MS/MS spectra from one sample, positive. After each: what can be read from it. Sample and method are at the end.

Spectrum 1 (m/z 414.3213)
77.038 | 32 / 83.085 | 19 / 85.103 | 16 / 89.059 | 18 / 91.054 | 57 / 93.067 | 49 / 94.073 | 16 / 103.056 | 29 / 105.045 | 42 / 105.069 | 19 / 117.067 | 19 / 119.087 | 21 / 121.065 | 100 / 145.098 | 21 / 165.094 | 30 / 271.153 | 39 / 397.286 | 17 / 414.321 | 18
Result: Low-mass fragments fit 91.054 C7H7+, 89.059 C4H9O2+, 83.085 C6H11+. Possible markers: 91.054 (benzyl or tropylium), 89.059 (polyethylene glycol unit). It comes off at 235 s.

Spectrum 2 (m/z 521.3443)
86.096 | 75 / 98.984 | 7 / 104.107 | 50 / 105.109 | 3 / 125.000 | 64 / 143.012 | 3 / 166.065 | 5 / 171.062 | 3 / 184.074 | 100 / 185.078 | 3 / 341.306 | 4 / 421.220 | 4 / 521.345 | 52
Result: Likely the lipid LPC 18:2 (C26H51NO7P, [M]+). What was isolated is the M+1 isotope of that ion. It comes off at 236 s.

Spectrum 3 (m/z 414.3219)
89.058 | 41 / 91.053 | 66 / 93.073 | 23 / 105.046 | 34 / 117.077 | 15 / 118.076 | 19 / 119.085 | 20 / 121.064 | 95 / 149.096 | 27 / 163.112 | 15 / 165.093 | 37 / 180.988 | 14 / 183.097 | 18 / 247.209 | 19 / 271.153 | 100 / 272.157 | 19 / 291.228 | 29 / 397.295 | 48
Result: Precursor loses NH3 to 397.295. Low-mass fragments fit 89.058 C4H9O2+. Possible markers: 89.058 (polyethylene glycol unit). It comes off at 236 s.

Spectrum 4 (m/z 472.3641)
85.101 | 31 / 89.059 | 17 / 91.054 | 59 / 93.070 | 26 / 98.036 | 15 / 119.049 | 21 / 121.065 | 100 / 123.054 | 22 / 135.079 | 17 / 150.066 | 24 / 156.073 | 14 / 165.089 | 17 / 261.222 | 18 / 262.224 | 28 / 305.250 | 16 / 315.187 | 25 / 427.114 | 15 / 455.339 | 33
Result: Precursor loses NH3 to 455.339. Low-mass fragments fit 93.070 C7H9+, 91.054 C7H7+, 89.059 C4H9O2+, 85.101 C6H13+. Possible markers: 91.054 (benzyl or tropylium), 89.059 (polyethylene glycol unit). It comes off at 236 s.

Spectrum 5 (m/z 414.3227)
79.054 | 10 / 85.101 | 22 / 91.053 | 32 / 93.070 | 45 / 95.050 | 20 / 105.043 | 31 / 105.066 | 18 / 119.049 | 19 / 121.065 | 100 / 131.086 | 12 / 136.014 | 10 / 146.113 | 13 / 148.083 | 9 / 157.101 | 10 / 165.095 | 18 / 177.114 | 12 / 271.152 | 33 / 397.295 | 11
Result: Precursor loses NH3 to 397.295. Low-mass fragments fit 157.101 C12H13+, 131.086 C10H11+, 95.050 C6H7O+, 85.101 C6H13+. It comes off at 237 s.

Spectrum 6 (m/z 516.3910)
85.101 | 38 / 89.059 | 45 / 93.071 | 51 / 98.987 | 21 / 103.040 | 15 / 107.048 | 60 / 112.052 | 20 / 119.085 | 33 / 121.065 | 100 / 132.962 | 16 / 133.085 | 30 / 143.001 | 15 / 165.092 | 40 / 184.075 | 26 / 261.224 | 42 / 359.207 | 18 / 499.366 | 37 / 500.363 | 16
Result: Precursor loses NH3 to 499.366. Low-mass fragments fit 93.071 C7H9+, 89.059 C4H9O2+, 85.101 C6H13+. Possible markers: 89.059 (polyethylene glycol unit). It comes off at 238 s.

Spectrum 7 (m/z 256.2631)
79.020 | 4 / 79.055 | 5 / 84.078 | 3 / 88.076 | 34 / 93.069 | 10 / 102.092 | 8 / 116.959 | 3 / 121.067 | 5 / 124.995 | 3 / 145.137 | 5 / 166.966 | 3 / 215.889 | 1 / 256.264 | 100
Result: C16H34NO+; most likely C16H33NO as [M+H]+. No structure assigned. It comes off at 242 s.
Fragment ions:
256.264 = precursor
102.092 = C5H12NO+
93.069 = C7H9+
88.076 = C4H10NO+
79.055 = C6H7+

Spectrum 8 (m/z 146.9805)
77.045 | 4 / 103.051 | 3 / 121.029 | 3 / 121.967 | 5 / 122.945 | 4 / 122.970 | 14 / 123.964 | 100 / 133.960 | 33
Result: Reads as inorganic or metal-containing ion. It comes off at 242 s.

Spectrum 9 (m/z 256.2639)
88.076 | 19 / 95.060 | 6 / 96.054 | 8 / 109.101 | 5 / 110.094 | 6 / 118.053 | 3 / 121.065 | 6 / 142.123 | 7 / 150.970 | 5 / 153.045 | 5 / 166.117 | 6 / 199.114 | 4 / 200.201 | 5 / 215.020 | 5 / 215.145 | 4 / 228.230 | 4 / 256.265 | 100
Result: C16H34NO+; most likely C16H33NO as [M+H]+. No structure assigned. It comes off at 244 s.

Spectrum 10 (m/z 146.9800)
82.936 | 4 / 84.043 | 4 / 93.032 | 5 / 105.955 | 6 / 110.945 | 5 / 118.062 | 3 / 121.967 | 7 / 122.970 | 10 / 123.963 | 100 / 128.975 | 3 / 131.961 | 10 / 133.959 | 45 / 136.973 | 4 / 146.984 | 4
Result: Reads as inorganic or metal-containing ion. It comes off at 246 s.

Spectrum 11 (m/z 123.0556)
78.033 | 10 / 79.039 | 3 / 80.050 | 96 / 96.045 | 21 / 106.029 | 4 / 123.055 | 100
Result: [M+H]+ of C6H6N2O, probably Nicotinamide, NC(=O)c1cccnc1. Class: Pyridines and derivatives. It comes off at 249 s.
Fragment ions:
123.055 = precursor
106.029 = C6H4NO+ (loss of NH3)
96.045 = C5H6NO+ (loss of HCN)
80.050 = C5H6N+ (loss of HNCO)
78.033 = C5H4N+ (loss of CH3NO)
Ranked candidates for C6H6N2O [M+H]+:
Nicotinamide, NC(=O)c1cccnc1, p=90%
something else, p=10%

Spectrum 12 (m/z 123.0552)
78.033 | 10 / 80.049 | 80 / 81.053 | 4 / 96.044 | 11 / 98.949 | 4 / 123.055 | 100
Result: [M+H]+ of C6H6N2O, probably Nicotinamide, NC(=O)c1cccnc1. It comes off at 250 s.
Fragment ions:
123.055 = precursor
96.044 = C5H6NO+ (loss of HCN)
80.049 = C5H6N+ (loss of HNCO)
78.033 = C5H4N+ (loss of CH3NO)
Ranked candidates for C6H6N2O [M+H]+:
Nicotinamide, NC(=O)c1cccnc1, p=90%
something else, p=10%

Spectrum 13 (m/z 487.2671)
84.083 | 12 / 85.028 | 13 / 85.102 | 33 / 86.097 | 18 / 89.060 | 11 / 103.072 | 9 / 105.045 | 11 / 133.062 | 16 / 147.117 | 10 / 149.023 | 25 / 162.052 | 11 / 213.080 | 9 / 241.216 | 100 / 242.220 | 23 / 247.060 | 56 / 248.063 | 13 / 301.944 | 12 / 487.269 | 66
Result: Low-mass fragments fit 147.117 C11H15+, 89.060 C4H9O2+, 86.097 C5H12N+, 85.102 C6H13+. It comes off at 252 s.

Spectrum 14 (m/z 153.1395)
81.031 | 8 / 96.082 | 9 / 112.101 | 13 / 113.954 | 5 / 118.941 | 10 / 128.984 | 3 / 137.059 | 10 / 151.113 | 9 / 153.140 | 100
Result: Low-mass fragments fit 96.082 C6H10N+. It comes off at 253 s.

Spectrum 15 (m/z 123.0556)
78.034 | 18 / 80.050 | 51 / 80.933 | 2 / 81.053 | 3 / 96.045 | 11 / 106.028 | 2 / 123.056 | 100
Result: [M+H]+ of C6H6N2O, probably Nicotinamide, NC(=O)c1cccnc1. Class: Pyridines and derivatives. It comes off at 254 s.
Fragment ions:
123.056 = precursor
106.028 = C6H4NO+ (loss of NH3)
96.045 = C5H6NO+ (loss of HCN)
80.050 = C5H6N+ (loss of HNCO)
78.034 = C5H4N+ (loss of CH3NO)
Ranked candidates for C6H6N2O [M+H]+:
Nicotinamide, NC(=O)c1cccnc1, p=89%
something else, p=11%

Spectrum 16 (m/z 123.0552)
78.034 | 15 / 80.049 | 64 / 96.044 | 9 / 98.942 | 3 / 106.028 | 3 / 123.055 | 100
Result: [M+H]+ of C6H6N2O, probably Nicotinamide, NC(=O)c1cccnc1. Class: Pyridines and derivatives. It comes off at 255 s.
Fragment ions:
123.055 = precursor
106.028 = C6H4NO+ (loss of NH3)
96.044 = C5H6NO+ (loss of HCN)
80.049 = C5H6N+ (loss of HNCO)
78.034 = C5H4N+ (loss of CH3NO)
Ranked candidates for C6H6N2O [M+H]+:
Nicotinamide, NC(=O)c1cccnc1, p=89%
something else, p=11%

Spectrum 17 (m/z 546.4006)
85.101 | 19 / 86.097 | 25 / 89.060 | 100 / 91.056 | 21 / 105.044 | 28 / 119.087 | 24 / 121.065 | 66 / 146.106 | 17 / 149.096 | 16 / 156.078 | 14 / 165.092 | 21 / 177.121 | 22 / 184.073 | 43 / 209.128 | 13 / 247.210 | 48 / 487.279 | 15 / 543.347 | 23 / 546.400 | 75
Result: Low-mass fragments fit 89.060 C4H9O2+, 86.097 C5H12N+, 85.101 C6H13+. Possible markers: 89.060 (polyethylene glycol unit). It comes off at 258 s.

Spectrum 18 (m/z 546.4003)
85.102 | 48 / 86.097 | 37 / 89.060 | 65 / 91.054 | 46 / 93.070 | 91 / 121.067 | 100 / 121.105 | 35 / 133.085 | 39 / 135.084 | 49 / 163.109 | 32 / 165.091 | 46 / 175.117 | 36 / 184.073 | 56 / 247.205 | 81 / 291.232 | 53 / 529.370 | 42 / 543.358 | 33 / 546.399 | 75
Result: Precursor loses NH3 to 529.370. Low-mass fragments fit 93.070 C7H9+, 91.054 C7H7+, 89.060 C4H9O2+, 86.097 C5H12N+, 85.102 C6H13+. Possible markers: 91.054 (benzyl or tropylium), 89.060 (polyethylene glycol unit). It comes off at 259 s.

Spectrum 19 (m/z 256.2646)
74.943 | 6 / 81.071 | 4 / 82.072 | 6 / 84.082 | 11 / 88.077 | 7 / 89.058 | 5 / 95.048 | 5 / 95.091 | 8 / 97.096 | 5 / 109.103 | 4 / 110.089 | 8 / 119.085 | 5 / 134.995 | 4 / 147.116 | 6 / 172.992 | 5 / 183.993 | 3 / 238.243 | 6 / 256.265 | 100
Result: Tentative composition C16H34NO+. This scan alone may not settle the call. It comes off at 262 s.

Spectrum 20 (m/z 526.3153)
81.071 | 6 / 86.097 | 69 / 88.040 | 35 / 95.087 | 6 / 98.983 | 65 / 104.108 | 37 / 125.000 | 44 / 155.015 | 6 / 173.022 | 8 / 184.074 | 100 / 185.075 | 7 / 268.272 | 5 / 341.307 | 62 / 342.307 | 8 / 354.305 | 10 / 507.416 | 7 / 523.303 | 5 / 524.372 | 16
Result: Likely the lipid LPS 18:0 (C24H48NO9P, [M+H]+). It comes off at 262 s.
Fragment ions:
341.307 = C21H41O3+
125.000 = C2H6O4P+
104.108 = C5H14NO+
98.983 = H4O4P+
95.087 = C7H11+
88.040 = C3H6NO2+
86.097 = C5H12N+
81.071 = C6H9+

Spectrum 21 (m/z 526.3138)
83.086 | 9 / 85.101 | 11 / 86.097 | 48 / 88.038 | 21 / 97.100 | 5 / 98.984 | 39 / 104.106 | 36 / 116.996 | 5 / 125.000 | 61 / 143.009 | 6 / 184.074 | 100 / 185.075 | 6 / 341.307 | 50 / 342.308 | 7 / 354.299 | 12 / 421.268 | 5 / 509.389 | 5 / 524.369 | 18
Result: Likely the lipid LPS 18:0 (C24H48NO9P, [M+H]+). It comes off at 263 s.
Fragment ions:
421.268 = C21H42O6P+
354.299 = C21H40NO3+
341.307 = C21H41O3+
143.009 = C2H8O5P+
125.000 = C2H6O4P+
104.106 = C5H14NO+
98.984 = H4O4P+
97.100 = C7H13+
88.038 = C3H6NO2+
86.097 = C5H12N+
85.101 = C6H13+
83.086 = C6H11+

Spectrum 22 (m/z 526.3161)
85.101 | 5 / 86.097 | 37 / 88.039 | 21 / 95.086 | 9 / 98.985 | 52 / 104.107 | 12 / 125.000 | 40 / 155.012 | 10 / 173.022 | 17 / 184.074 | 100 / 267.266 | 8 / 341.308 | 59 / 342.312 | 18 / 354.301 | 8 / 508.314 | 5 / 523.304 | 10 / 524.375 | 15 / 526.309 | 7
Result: Likely the lipid LPS 18:0 (C24H48NO9P, [M+H]+). It comes off at 266 s.
Fragment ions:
526.309 = precursor
354.301 = C21H40NO3+
267.266 = C18H35O+
125.000 = C2H6O4P+
104.107 = C5H14NO+
98.985 = H4O4P+
95.086 = C7H11+
88.039 = C3H6NO2+
86.097 = C5H12N+
85.101 = C6H13+

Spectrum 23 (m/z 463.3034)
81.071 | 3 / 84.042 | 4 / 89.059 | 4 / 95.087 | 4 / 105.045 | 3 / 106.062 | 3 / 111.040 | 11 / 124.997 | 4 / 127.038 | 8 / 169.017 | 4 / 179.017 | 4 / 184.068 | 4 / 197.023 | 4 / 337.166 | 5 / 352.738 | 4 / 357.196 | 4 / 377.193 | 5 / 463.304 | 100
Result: Low-mass fragments fit 89.059 C4H9O2+, 81.071 C6H9+. Possible markers: 89.059 (polyethylene glycol unit). It comes off at 267 s.

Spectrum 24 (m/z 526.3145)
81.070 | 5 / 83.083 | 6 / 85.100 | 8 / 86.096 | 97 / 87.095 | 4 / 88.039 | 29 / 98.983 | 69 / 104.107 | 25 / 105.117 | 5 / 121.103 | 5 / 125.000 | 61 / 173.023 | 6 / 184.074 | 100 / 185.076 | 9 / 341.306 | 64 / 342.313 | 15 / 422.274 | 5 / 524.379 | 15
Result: Likely the lipid LPS 18:0 (C24H48NO9P, [M+H]+). It comes off at 267 s.
Fragment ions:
341.306 = C21H41O3+
125.000 = C2H6O4P+
104.107 = C5H14NO+
98.983 = H4O4P+
88.039 = C3H6NO2+
86.096 = C5H12N+
85.100 = C6H13+
81.070 = C6H9+

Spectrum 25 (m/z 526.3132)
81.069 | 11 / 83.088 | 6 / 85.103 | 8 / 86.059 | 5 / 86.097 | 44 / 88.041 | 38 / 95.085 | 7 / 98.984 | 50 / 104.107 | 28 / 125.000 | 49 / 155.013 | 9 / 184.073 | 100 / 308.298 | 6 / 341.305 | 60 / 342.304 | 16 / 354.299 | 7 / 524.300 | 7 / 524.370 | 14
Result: Likely the lipid LPS 18:0 (C24H48NO9P, [M+H]+). It comes off at 269 s.
Fragment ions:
354.299 = C21H40NO3+
341.305 = C21H41O3+
184.073 = C5H15NO4P+
125.000 = C2H6O4P+
104.107 = C5H14NO+
98.984 = H4O4P+
95.085 = C7H11+
88.041 = C3H6NO2+
86.097 = C5H12N+
86.059 = C4H8NO+
85.103 = C6H13+
81.069 = C6H9+

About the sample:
Source: Mus musculus
Mass spectrometer: maXis
Material: heart tissue
Health: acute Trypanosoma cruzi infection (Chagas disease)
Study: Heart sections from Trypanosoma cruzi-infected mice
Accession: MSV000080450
